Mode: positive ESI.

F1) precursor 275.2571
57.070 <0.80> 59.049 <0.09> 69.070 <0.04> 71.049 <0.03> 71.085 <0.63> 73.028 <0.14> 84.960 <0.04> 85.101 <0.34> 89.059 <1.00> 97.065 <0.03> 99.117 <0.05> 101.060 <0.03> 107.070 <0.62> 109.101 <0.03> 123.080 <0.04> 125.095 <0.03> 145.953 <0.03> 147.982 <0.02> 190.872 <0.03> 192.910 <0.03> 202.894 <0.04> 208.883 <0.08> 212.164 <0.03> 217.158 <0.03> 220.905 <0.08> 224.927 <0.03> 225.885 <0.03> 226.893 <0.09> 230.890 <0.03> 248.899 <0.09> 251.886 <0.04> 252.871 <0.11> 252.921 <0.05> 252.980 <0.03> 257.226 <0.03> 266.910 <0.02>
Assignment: [M+H]+ of C16H34O3; probably 2-(2-dodecoxyethoxy)ethanol, CCCCCCCCCCCCOCCOCCO or a near isomer. Class: Organooxygen compounds. Estimated probability 0.76. Eluted at 15.4 min.
Peak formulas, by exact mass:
  m/z 57.070 C4H9+
  m/z 59.049 C3H7O+
  m/z 71.085 C5H11+
  m/z 73.028 C3H5O2+
  m/z 85.101 C6H13+
  m/z 99.117 C7H15+
  m/z 107.070 C4H11O3+
Chance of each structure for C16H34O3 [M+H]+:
  0.76 2-(2-dodecoxyethoxy)ethanol, CCCCCCCCCCCCOCCOCCO
  0.24 something else

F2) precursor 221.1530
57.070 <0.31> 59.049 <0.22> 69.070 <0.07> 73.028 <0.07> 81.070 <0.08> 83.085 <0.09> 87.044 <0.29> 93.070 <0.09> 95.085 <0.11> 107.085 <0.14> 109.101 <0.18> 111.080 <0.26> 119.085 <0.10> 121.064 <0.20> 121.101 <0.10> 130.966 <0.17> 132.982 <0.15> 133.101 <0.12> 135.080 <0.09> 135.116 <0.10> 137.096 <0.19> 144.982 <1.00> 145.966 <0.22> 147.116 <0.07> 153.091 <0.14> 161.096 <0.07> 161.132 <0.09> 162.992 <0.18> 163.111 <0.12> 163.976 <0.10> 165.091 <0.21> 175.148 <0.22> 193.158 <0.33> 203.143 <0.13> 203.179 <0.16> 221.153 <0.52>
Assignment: Ion C14H21O2+, likely [M+H]+ of C14H20O2; structure open. Estimated probability 0.90. Eluted at 15.5 min.
Peak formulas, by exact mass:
  m/z 57.070 C4H9+
  m/z 59.049 C3H7O+
  m/z 69.070 C5H9+
  m/z 73.028 C3H5O2+
  m/z 81.070 C6H9+
  m/z 83.085 C6H11+
  m/z 87.044 C4H7O2+
  m/z 93.070 C7H9+
  m/z 95.085 C7H11+
  m/z 107.085 C8H11+
  m/z 109.101 C8H13+
  m/z 111.080 C7H11O+
  m/z 119.085 C9H11+
  m/z 121.064 C8H9O+
  m/z 121.101 C9H13+
  m/z 135.080 C9H11O+
  m/z 135.116 C10H15+
  m/z 137.096 C9H13O+
  m/z 147.116 C11H15+
  m/z 153.091 C9H13O2+
  m/z 161.096 C11H13O+
  m/z 161.132 C12H17+
  m/z 163.111 C11H15O+
  m/z 165.091 C10H13O2+
  m/z 175.148 C13H19+
  m/z 193.158 C13H21O+
  m/z 203.143 C14H19O+
  m/z 221.153 C14H21O2+ (precursor)

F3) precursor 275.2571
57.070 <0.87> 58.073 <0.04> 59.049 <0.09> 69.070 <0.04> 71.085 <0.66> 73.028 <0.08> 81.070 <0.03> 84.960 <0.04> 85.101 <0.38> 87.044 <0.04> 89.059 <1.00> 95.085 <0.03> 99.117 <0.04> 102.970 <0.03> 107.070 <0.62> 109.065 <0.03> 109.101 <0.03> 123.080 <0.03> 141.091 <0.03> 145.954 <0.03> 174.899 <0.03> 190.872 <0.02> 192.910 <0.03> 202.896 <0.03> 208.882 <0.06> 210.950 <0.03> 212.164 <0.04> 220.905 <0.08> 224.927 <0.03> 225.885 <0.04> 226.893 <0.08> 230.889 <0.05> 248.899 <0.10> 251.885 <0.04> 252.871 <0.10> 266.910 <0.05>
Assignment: [M+H]+ of C16H34O3; probably 2-(2-dodecoxyethoxy)ethanol, CCCCCCCCCCCCOCCOCCO or a near isomer. Estimated probability 0.77. Eluted at 15.4 min.
Peak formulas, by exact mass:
  m/z 57.070 C4H9+
  m/z 59.049 C3H7O+
  m/z 71.085 C5H11+
  m/z 73.028 C3H5O2+
  m/z 85.101 C6H13+
  m/z 107.070 C4H11O3+
Chance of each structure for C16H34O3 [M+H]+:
  0.77 2-(2-dodecoxyethoxy)ethanol, CCCCCCCCCCCCOCCOCCO
  0.23 something else

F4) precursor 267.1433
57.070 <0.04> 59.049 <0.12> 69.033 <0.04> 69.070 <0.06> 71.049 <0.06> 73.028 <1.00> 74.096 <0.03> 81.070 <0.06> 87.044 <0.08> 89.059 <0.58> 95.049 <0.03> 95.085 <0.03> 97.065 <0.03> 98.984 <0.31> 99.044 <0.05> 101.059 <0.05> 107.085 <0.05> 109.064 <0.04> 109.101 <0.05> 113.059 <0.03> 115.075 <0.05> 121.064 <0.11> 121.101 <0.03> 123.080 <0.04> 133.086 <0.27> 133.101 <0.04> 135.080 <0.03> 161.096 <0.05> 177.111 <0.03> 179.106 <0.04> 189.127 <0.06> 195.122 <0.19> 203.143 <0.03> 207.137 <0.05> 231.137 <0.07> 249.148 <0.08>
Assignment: Ion C11H23O7+, likely [M+H]+ of C11H22O7; structure open. Estimated probability 0.80. Eluted at 15.4 min.
Peak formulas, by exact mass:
  m/z 59.049 C3H7O+
  m/z 69.070 C5H9+
  m/z 71.049 C4H7O+
  m/z 73.028 C3H5O2+
  m/z 81.070 C6H9+
  m/z 87.044 C4H7O2+
  m/z 89.059 C4H9O2+
  m/z 99.044 C5H7O2+
  m/z 101.059 C5H9O2+
  m/z 107.085 C8H11+
  m/z 109.064 C7H9O+
  m/z 109.101 C8H13+
  m/z 115.075 C6H11O2+
  m/z 121.064 C8H9O+
  m/z 195.122 C8H19O5+

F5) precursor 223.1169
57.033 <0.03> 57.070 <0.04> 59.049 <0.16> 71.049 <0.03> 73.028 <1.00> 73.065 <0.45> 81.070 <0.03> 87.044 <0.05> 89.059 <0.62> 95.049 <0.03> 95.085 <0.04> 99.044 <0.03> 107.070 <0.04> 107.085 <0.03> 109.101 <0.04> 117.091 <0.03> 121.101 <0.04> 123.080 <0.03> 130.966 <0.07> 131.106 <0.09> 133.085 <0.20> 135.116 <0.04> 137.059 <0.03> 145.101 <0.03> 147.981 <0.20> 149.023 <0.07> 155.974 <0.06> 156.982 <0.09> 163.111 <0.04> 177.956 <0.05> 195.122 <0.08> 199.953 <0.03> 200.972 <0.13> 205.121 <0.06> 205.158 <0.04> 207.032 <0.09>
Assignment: Tentatively 2-[2-[2-(2-hydroxyethoxy)ethoxy]ethoxy]ethyl formate, O=COCCOCCOCCOCCO (C9H18O6, [M+H]+). Estimated probability 0.50. Eluted at 15.5 min.
Peak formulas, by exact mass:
  m/z 57.070 C4H9+
  m/z 59.049 C3H7O+
  m/z 73.028 C3H5O2+
  m/z 73.065 C4H9O+
  m/z 87.044 C4H7O2+
  m/z 89.059 C4H9O2+
  m/z 131.106 C7H15O2+
  m/z 195.122 C8H19O5+
Chance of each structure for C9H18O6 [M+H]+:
  0.50 2-[2-[2-(2-hydroxyethoxy)ethoxy]ethoxy]ethyl formate, O=COCCOCCOCCOCCO
  0.50 something else

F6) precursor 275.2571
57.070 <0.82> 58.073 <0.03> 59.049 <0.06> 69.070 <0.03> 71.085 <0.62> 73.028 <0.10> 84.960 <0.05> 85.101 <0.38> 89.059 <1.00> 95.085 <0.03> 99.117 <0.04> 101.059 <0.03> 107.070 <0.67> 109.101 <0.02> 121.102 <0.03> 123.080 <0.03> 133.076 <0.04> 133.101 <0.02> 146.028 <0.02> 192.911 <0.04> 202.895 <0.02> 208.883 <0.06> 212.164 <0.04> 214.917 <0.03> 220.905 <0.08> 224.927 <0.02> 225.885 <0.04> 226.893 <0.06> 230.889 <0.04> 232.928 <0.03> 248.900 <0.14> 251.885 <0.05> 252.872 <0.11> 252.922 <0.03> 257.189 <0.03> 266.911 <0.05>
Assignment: [M+H]+ of C16H34O3; probably 2-(2-dodecoxyethoxy)ethanol, CCCCCCCCCCCCOCCOCCO or a near isomer. Class: Organooxygen compounds. Estimated probability 0.77. Eluted at 15.5 min.
Peak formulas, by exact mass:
  m/z 57.070 C4H9+
  m/z 59.049 C3H7O+
  m/z 71.085 C5H11+
  m/z 73.028 C3H5O2+
  m/z 85.101 C6H13+
  m/z 107.070 C4H11O3+
Chance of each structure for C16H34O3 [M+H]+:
  0.77 2-(2-dodecoxyethoxy)ethanol, CCCCCCCCCCCCOCCOCCO
  0.23 something else

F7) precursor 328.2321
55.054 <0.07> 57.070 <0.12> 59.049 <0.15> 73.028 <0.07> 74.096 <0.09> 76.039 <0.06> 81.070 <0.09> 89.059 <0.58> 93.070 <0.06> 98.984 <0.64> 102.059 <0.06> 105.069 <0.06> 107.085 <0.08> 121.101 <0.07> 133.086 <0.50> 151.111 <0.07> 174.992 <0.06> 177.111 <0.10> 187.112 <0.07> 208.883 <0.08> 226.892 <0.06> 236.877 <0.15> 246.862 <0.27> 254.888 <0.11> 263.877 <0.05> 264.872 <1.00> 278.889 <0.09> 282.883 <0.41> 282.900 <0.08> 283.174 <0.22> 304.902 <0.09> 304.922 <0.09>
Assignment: Tentative composition C14H34NO7+. Some main peaks are unassigned, so the spectrum may be mixed. Eluted at 15.5 min.

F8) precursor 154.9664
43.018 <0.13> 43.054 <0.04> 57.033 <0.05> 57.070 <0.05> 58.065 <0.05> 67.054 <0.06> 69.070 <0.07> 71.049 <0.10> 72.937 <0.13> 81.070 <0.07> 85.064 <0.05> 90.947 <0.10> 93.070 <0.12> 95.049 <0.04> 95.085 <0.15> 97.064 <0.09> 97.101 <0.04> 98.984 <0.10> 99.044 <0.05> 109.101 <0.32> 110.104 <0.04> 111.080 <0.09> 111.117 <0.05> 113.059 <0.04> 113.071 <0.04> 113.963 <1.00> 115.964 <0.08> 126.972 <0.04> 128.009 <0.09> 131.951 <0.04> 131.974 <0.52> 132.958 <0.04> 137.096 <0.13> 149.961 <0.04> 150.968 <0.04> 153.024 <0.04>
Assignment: Probably not a sample metabolite as such: iron adduct ion, FeC4H5NO2+. Estimated probability 0.97. Eluted at 15.5 min.

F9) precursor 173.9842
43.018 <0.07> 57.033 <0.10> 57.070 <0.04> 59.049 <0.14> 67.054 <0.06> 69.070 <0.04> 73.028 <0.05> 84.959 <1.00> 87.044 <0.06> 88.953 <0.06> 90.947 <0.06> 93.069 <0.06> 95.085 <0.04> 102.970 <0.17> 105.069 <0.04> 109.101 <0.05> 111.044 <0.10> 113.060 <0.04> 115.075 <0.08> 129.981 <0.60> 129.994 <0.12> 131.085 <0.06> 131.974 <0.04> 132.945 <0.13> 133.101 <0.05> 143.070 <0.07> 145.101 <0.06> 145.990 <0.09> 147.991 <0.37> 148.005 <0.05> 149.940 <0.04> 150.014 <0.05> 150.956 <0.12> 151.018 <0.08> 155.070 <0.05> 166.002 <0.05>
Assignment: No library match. Formula: undetermined. Mass differences fit CO2 to 129.994. Small ions: 43.018 C2H3O+. Eluted at 15.4 min.

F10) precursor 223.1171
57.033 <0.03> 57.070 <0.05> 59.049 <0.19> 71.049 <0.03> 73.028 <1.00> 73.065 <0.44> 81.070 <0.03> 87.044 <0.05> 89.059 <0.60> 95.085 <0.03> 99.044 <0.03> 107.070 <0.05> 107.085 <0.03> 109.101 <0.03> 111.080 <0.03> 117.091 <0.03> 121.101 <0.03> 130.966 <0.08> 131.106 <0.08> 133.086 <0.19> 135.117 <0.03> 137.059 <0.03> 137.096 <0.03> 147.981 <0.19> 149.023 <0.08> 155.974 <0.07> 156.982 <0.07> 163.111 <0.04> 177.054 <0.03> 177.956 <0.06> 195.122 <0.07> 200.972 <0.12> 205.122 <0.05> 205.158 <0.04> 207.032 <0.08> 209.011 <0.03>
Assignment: Tentatively 2-[2-[2-(2-hydroxyethoxy)ethoxy]ethoxy]ethyl formate, O=COCCOCCOCCOCCO (C9H18O6, [M+H]+). Estimated probability 0.50. Eluted at 15.5 min.
Peak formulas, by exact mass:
  m/z 57.070 C4H9+
  m/z 59.049 C3H7O+
  m/z 73.028 C3H5O2+
  m/z 73.065 C4H9O+
  m/z 87.044 C4H7O2+
  m/z 89.059 C4H9O2+
  m/z 107.070 C4H11O3+
  m/z 131.106 C7H15O2+
  m/z 195.122 C8H19O5+
Chance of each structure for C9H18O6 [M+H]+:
  0.50 2-[2-[2-(2-hydroxyethoxy)ethoxy]ethoxy]ethyl formate, O=COCCOCCOCCOCCO
  0.50 something else

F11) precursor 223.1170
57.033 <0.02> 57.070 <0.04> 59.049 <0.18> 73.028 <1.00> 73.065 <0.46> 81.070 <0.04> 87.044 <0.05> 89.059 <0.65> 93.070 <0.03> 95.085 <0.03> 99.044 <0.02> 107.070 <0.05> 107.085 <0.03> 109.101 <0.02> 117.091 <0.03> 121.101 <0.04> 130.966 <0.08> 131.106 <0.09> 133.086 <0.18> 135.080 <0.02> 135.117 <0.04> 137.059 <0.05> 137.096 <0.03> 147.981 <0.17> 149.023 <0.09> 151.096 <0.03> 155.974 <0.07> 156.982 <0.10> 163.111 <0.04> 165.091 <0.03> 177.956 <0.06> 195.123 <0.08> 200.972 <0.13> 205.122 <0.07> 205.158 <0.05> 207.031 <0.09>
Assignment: Tentatively 2-[2-[2-(2-hydroxyethoxy)ethoxy]ethoxy]ethyl formate, O=COCCOCCOCCOCCO (C9H18O6, [M+H]+). Estimated probability 0.50. Eluted at 15.5 min.
Peak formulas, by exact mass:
  m/z 59.049 C3H7O+
  m/z 73.028 C3H5O2+
  m/z 73.065 C4H9O+
  m/z 87.044 C4H7O2+
  m/z 89.059 C4H9O2+
  m/z 107.070 C4H11O3+
  m/z 131.106 C7H15O2+
  m/z 137.059 C8H9O2+
  m/z 195.123 C8H19O5+
Chance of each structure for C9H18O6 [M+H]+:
  0.50 2-[2-[2-(2-hydroxyethoxy)ethoxy]ethoxy]ethyl formate, O=COCCOCCOCCOCCO
  0.50 something else

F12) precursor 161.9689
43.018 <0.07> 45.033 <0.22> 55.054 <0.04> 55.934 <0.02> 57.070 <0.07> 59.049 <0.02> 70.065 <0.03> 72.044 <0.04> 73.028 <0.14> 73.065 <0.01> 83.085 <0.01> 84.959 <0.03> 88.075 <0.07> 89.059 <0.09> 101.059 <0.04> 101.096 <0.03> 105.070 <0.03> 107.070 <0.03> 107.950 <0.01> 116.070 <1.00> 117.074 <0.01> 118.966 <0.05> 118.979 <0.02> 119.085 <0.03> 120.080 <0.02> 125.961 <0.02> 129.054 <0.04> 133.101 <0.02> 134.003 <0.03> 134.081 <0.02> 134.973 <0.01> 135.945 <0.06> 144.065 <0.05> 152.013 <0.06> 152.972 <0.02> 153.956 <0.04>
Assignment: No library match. Formula: undetermined. Eluted at 15.4 min.

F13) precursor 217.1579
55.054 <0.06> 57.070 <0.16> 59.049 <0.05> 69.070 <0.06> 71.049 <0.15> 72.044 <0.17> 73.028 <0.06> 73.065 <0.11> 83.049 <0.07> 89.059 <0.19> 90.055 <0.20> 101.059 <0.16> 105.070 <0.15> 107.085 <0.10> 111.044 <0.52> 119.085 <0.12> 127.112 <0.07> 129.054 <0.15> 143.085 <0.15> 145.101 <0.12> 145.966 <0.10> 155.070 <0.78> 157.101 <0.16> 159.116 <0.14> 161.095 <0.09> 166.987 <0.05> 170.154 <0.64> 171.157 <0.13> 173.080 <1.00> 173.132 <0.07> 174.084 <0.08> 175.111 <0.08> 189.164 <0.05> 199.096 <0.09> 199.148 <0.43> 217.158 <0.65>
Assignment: Tentative composition C15H21O+. Some main peaks are unassigned, so the spectrum may be mixed. Eluted at 15.5 min.

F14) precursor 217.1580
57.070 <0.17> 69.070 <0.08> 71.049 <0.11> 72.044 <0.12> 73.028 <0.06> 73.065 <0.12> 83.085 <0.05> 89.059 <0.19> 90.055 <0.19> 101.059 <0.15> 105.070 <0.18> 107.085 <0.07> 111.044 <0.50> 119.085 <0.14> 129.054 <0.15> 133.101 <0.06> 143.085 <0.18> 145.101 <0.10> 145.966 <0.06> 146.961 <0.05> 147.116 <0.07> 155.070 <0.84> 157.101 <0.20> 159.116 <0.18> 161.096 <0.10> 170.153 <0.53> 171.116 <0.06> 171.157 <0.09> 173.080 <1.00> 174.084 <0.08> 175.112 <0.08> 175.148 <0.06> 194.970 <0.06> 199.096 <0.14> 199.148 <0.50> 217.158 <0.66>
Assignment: Tentative composition C15H21O+. Some main peaks are unassigned, so the spectrum may be mixed. Eluted at 15.5 min.

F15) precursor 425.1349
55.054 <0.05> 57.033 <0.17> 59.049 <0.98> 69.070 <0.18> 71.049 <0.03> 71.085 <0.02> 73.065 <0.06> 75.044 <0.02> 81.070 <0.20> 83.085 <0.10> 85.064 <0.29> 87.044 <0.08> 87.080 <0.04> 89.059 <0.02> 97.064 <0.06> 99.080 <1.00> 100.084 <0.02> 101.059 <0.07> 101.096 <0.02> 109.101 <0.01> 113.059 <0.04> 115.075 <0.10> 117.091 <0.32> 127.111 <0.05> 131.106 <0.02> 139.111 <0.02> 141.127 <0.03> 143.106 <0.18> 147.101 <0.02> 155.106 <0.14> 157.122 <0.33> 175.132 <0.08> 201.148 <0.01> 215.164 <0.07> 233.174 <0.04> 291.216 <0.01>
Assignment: Ion C22H26KO6+, likely [M+K]+ of C22H26O6; structure open. Another ion of the same compound would help confirm this. Estimated probability 0.85. Eluted at 15.5 min.
Peak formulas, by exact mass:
  m/z 55.054 C4H7+
  m/z 57.033 C3H5O+
  m/z 59.049 C3H7O+
  m/z 69.070 C5H9+
  m/z 73.065 C4H9O+
  m/z 81.070 C6H9+
  m/z 83.085 C6H11+
  m/z 85.064 C5H9O+
  m/z 87.044 C4H7O2+
  m/z 97.064 C6H9O+
  m/z 99.080 C6H11O+
  m/z 101.059 C5H9O2+
  m/z 115.075 C6H11O2+
  m/z 117.091 C6H13O2+
  m/z 127.111 C8H15O+
  m/z 143.106 C8H15O2+
  m/z 155.106 C9H15O2+
  m/z 157.122 C9H17O2+
  m/z 175.132 C9H19O3+

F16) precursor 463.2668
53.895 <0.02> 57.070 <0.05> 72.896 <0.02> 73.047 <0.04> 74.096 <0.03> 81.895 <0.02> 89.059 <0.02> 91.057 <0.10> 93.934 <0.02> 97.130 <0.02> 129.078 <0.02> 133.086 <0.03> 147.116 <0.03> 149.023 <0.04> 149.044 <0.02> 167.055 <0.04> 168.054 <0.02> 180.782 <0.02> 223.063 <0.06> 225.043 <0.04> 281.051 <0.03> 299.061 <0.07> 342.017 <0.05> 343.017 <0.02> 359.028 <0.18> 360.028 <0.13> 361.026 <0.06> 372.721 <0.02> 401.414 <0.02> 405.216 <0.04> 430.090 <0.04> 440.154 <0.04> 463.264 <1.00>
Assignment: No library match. Formula: undetermined. Small ions: 147.116 C11H15+, 89.059 C4H9O2+, 74.096 C4H12N+, 57.070 C4H9+. Eluted at 15.5 min.

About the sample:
Organism or sample type: Archangium primigenium
MS platform: Orbitrap Fusion
Method: Orbitrap Fusion
Title: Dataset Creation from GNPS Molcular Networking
Tags: Archangium
